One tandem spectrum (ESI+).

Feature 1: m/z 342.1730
181.0677:17[C10H13OS+] 199.0781:35[C10H15O2S+] 283.0992:100[C14H19O4S+ (C3H9N lost)]
ID: Tentative composition C17H28NO4S+. (p = 0.68). Retention 8.0 min.

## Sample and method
Organism: Homo sapiens
Mass spectrometer: LTQ Orbitrap
Treatment: bilberry (Vaccinium myrtillus) supplement
Time: 120 min
Material: urine
Method: positive ionization, DDA, LTQ Orbitrap
Data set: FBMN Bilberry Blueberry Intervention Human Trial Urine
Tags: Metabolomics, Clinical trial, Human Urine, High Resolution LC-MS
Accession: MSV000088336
